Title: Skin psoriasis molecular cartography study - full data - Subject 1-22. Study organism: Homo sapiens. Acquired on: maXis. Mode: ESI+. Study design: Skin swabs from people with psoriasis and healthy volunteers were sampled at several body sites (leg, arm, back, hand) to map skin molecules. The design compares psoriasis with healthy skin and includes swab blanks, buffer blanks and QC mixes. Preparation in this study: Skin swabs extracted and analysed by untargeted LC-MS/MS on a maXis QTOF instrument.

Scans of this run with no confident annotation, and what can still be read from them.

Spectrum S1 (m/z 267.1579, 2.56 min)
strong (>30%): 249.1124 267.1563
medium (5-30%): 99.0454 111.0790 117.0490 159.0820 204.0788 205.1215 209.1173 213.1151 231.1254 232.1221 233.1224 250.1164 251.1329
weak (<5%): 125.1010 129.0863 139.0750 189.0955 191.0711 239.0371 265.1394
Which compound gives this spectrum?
Formula: undetermined. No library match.

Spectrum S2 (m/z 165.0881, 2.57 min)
strong (>30%): 165.0878 [precursor]
medium (5-30%): 107.0472 [C5H8NaO+ loss of C3H6O] 123.0787 [C6H12NaO+ loss of C2H2O] 154.0573
weak (<5%): 91.0514 107.0825 121.0651 121.1012 131.0641 132.0491
Which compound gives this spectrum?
A weak lead: FA 8:1, C8H14O2, [M+Na]+. Confidence 0.52.

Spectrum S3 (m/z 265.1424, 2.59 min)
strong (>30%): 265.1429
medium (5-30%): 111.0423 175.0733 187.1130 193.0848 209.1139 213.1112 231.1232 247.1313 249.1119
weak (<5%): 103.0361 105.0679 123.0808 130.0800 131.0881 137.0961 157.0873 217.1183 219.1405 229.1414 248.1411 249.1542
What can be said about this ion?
The ion is C15H21O4+.

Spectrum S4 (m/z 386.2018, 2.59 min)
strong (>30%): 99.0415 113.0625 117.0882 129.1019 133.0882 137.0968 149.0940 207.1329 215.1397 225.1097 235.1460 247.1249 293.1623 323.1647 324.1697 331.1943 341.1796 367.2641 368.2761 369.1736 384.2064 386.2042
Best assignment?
Mass differences fit NH3 to 369.1736, CH3NO to 341.1796. By mass alone: 137.0968 C9H13O+. Formula: undetermined. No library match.

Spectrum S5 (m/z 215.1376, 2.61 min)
strong (>30%): 215.1371 [precursor]
medium (5-30%): 155.1073 [C9H15O2+ loss of CH4N2O]
weak (<5%): 95.0852 [C7H11+ loss of C3H8N2O3] 109.1011 [C8H13+ loss of C2H6N2O3] 119.0872 123.0782 126.1247 135.0818 137.0991 139.0892 154.0915 154.1244 156.1073 166.0572 169.0640 179.1058 181.0869 187.1132 197.0794 197.1209 199.0933 200.1071
Which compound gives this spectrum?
Tentatively Dethiobiotin, CC1NC(=O)NC1CCCCCC(=O)O (C10H18N2O3, [M+H]+). This scan alone may not settle the call. Confidence 0.53.
Structure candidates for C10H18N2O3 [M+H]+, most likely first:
- Dethiobiotin, CC1NC(=O)NC1CCCCCC(=O)O, p=53%
- other, p=47%

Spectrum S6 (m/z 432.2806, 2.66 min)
strong (>30%): 415.2526 [C18H39O10+ loss of NH3] 432.2816 [precursor]
medium (5-30%): 89.0590 [C4H9O2+ (piece *CCOCCO)] 99.0439 [C5H7O2+] 133.0849 [C6H13O3+ (piece *CCOCCOCCO)] 177.1122 [C8H17O4+ (piece *CCOCCOCCOCCO)] 367.1984 413.2054 416.2561 430.2262
weak (<5%): 103.0755 [C5H11O2+] 117.0553 133.0492 221.1399 293.1577 327.2116 337.1903 368.2083 385.2061 414.2062 417.2627 430.1907
What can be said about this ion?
Likely Nonaethylene glycol, OCCOCCOCCOCCOCCOCCOCCOCCOCCO (C18H38O10, [M+NH4]+). Class: Organooxygen compounds. Confidence 0.80.
Structure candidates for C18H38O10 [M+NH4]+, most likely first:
- Nonaethylene glycol, OCCOCCOCCOCCOCCOCCOCCOCCOCCO, p=80%
- other, p=20%

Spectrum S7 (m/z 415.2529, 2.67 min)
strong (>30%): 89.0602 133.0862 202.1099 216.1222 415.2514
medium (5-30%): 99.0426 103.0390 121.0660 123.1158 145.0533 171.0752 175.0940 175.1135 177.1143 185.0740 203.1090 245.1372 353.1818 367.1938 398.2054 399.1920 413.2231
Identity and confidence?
The ion is C18H39O10+. This scan alone may not settle the call.

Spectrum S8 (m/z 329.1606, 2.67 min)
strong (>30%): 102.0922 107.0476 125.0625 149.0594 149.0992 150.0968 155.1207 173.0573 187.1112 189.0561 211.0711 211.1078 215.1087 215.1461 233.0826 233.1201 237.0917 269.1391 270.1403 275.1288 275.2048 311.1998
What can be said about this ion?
Ion formula probably C16H25O7+. This scan alone may not settle the call. Much of the strong signal is not assigned to this ion.

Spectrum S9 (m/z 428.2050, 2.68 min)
strong (>30%): 184.0735 [C5H15NO4P+] 428.2035 [precursor]
medium (5-30%): 99.0433 [C5H7O2+] 104.1060 [C5H14NO+] 367.1976
weak (<5%): 103.0390 [C4H7O3+] 105.1159 133.0849 [C6H13O3+] 185.0764 195.0983 205.1051 215.1397 245.1350 258.1149 278.1711 296.1541 297.1662 349.1849 385.2085 410.2016 413.2032 426.2142
What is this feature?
A weak lead: LPC 9:1;O2, C17H34NO9P, [M+H]+. Confidence 0.58.

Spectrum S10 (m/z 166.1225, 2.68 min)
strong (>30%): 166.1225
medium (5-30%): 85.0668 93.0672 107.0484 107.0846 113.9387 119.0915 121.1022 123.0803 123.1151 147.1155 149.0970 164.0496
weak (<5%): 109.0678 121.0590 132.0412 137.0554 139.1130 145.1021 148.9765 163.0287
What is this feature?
The ion is C10H16NO+.

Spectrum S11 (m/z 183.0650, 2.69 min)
strong (>30%): 155.0701 [C8H11O3+ loss of CO] 183.0659 [precursor]
medium (5-30%): 95.0487 [C6H7O+ loss of C3H4O3] 123.0435 [C7H7O2+ loss of C2H4O2] 140.0474 [C7H8O3+•] 165.0905
weak (<5%): 95.0156 119.0835 121.0989 124.0440 125.0155 131.9882 139.0375 139.0750 [C8H11O2+ loss of CO2] 141.0925 144.0862 149.0938 153.0545 [C8H9O3+ loss of CH2O] 159.9815 162.0517 165.1299 173.0833
What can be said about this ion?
C9H11O4+; most likely C9H10O4 as [M+H]+. No structure assigned. This scan alone may not settle the call. Confidence 0.92.
Structure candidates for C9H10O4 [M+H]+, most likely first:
- Syringaldehyde, COc1cc(C=O)cc(OC)c1O, p=26%
- 5-hydroxy-2,4-dimethoxybenzaldehyde, COc1cc(OC)c(C=O)cc1O, p=3%
- 4-hydroxy-2,5-dimethoxybenzaldehyde, COc1cc(C=O)c(OC)cc1O, p=3%
- other, p=68%

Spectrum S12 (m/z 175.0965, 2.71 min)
strong (>30%): 175.0960 [precursor]
medium (5-30%): 111.0806 [C7H11O+ loss of CH2O2 + H2O] 129.0908 [C7H13O2+ loss of CH2O2] 157.0861 [C8H13O3+ loss of H2O]
weak (<5%): 83.0847 [C6H11+ loss of C2H4O4] 87.0301 87.0807 93.0700 [C7H9+ loss of CH6O4] 95.0895 97.9882 113.0975 119.0511 120.0886 121.0672 131.1076 [C7H15O2+ loss of CO2] 139.0760 [C8H11O2+ loss of 2 H2O] 147.0786 148.0803 157.1237 158.0907 159.0722 159.1041
Best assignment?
Likely Suberic acid, O=C(O)CCCCCCC(=O)O (C8H14O4, [M+H]+). Class: Fatty Acyls. Confidence 0.75.
Structure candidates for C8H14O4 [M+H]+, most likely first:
- Suberic acid, O=C(O)CCCCCCC(=O)O, p=75%
- other, p=25%

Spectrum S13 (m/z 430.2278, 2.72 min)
strong (>30%): 99.0443 [C5H7O2+] 367.1962 [C16H31O9+ loss of CH5NO2] 413.2035 [C17H33O11+ loss of NH3] 428.2014 430.2288 [precursor]
medium (5-30%): 103.0394 [C4H7O3+] 103.0727 104.1056 117.0538 [C5H9O3+] 133.0870 [C6H13O3+] 184.0719 [C9H12O4+•] 205.1067 [C9H17O5+] 213.1254 247.1330 251.1239 293.1628 337.1861 [C15H29O8+ loss of C2H7NO3] 349.1838 [C16H29O8+ loss of CH7NO3] 355.1991 368.1989 385.2097 414.2035
Identity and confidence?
C17H36NO11+; most likely C17H32O11 as [M+NH4]+. No structure assigned. Confidence 0.83.

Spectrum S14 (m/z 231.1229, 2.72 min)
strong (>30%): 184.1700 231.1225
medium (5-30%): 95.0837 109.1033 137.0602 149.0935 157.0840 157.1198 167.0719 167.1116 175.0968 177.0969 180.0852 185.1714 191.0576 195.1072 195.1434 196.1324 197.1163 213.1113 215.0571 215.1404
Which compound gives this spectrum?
Ion formula probably C11H19O5+. This scan alone may not settle the call.

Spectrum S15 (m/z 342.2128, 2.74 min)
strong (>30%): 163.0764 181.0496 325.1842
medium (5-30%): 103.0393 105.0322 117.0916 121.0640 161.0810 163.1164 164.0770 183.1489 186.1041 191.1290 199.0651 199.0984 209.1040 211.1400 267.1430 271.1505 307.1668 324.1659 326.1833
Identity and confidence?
By mass alone: 117.0916 C6H13O2+, 103.0393 C4H7O3+. Formula: undetermined. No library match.

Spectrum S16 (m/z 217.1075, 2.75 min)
strong (>30%): 217.1077 [precursor]
medium (5-30%): 111.0457 155.0702 [C8H11O3+ loss of C2H6O2] 173.0798 [C8H13O4+ loss of C2H4O]
weak (<5%): 89.0598 [C4H9O2+ loss of C6H8O3] 97.0997 101.0604 [C5H9O2+ loss of C5H8O3] 112.0434 115.0747 [C6H11O2+ loss of C4H6O3] 125.0923 129.0566 135.0532 155.1199 156.0710 158.0735 165.0836 171.0670 171.0807 199.0970 [C10H15O4+ loss of H2O] 201.1115 207.0760 208.0893
Which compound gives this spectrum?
Ion formula probably C10H17O5+. Confidence 0.62.

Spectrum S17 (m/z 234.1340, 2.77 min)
strong (>30%): 217.1076 [C10H17O5+ loss of NH3]
medium (5-30%): 111.0428 [C6H7O2+ loss of C4H13NO3] 125.0958 [C8H13O+ loss of C2H7NO4] 143.1050 155.0698 [C8H11O3+ loss of C2H9NO2] 173.0821 217.1385 218.1103
weak (<5%): 199.0951 [C10H15O4+ loss of H2O + NH3] 218.1488 219.1136 234.1372
What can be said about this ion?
Tentatively Lactone G (AA-DEG), O=C1CCCCC(=O)OCCOCCO1 (C10H16O5, [M+NH4]+). This scan alone may not settle the call. Confidence 0.51.
Structure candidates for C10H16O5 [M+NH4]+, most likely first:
- Lactone G (AA-DEG), O=C1CCCCC(=O)OCCOCCO1, p=51%
- 6-O-ethenyl 1-O-(2-hydroxyethyl) hexanedioate, C=COC(=O)CCCCC(=O)OCCO, p=4%
- 6-(2-ethenoxyethoxy)-6-oxohexanoic acid, C=COCCOC(=O)CCCCC(=O)O, p=3%
- other, p=42%

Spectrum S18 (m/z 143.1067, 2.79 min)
strong (>30%): 97.1009 [C7H13+ loss of CH2O2] 125.0959 [C8H13O+ loss of H2O] 143.1076 [precursor]
medium (5-30%): 83.0850 [C6H11+ loss of C2H4O2] 97.0671 101.0984 107.0836
weak (<5%): 83.0515 91.0524 95.0616 98.0672 98.1023 108.0886 109.0661 120.0748 125.0689 126.1007 127.0775
What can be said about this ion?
C8H15O2+; most likely C8H14O2 as [M+H]+. No structure assigned. This scan alone may not settle the call. Confidence 0.92.
Structure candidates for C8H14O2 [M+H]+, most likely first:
- gamma-Octanolactone, CCCCC1CCC(=O)O1, p=9%
- 3,6-Octanedione, CCC(=O)CCC(=O)CC, p=4%
- 6-methylheptane-2,5-dione, CC(=O)CCC(=O)C(C)C, p=3%
- 3-methylheptane-2,6-dione, CC(=O)CCC(C)C(C)=O, p=3%
- 2,5-Octanedione, CCCC(=O)CCC(C)=O, p=3%
- other, p=78%

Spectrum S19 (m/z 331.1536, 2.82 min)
strong (>30%): 149.0594 [C9H9O2+ loss of C10H14O3]
medium (5-30%): 137.0566 149.0979 150.0599 155.1039 167.0706 [C9H11O3+ loss of C10H12O2] 177.0889 189.0939 211.0736 [C14H11O2+ loss of C5H12O3] 277.1216 [C19H17O2+ loss of 3 H2O] 279.1610 297.1704 320.1090 329.1044 329.1971
weak (<5%): 105.0358 151.0794 151.1174 199.1041 233.0746 295.1400 296.1938
What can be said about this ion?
C19H23O5+; most likely C19H22O5 as [M+H]+. No structure assigned. Confidence 0.83.

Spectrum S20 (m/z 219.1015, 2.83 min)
strong (>30%): 219.1017 [precursor]
medium (5-30%): 174.0667 [C11H10O2+•] 189.0904 [C12H13O2+ loss of CH2O] 201.0913 [C13H13O2+ loss of H2O]
weak (<5%): 129.0712 131.0858 [C10H11+ loss of C3H4O3] 140.1130 141.0683 141.1212 157.0636 [C11H9O+ loss of C2H6O2] 158.0732 [C11H10O+•] 158.1285 159.0811 [C11H11O+ loss of C2H4O2] 169.0624 173.0551 175.0744 [C11H11O2+ loss of C2H4O] 183.1036 186.0674 192.1136 200.1297 202.0941 217.1029
What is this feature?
C13H15O3+; most likely C13H14O3 as [M+H]+. No structure assigned. Confidence 0.79.

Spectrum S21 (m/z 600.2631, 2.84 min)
strong (>30%): 249.1120 [C14H17O4+] 267.1223 [C14H19O5+]
medium (5-30%): 250.1144 251.1259 [C14H19O4+] 268.1244
weak (<5%): 159.0802 219.1009 231.1002 233.1173
What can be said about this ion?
[M+NH4]+ of C28H38O13; a weak lead is Lyoniresinol 9'-glucoside, COc1cc(C2c3c(cc(OC)c(O)c3OC)CC(CO)C2COC2OC(CO)C(O)C(O)C2O)cc(OC)c1O or something close to it. Class: Lignan glycosides. Confidence 0.57.
Structure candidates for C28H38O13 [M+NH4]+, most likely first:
- Lyoniresinol 9'-glucoside, COc1cc(C2c3c(cc(OC)c(O)c3OC)CC(CO)C2COC2OC(CO)C(O)C(O)C2O)cc(OC)c1O, p=57%
- Lyoniresinol 9-glucoside, COc1cc(C2c3c(cc(OC)c(O)c3OC)CC(COC3OC(CO)C(O)C(O)C3O)C2CO)cc(OC)c1O, p=17%
- other, p=26%

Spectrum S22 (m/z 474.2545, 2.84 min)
strong (>30%): 279.1387 411.2214 [C18H35O10+ loss of CH5NO2] 474.2572 [precursor]
medium (5-30%): 99.0434 [C5H7O2+] 103.0390 [C4H7O3+] 103.0755 [C5H11O2+] 117.0553 [C5H9O3+] 133.0852 [C6H13O3+] 161.0785 205.1080 [C9H17O5+] 211.0761 [C14H11O2+] 225.0951 [C8H17O7+] 237.0890 [C16H13O2+] 265.1365 267.1521 297.1472 315.1559 381.2088 [C17H33O9+ loss of C2H7NO3] 393.2072 412.2248 429.2291 457.2247 [C19H37O12+ loss of NH3]
What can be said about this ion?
C19H40NO12+; most likely C19H36O12 as [M+NH4]+. No structure assigned. Class: Carboxylic acids and derivatives. Confidence 0.87.
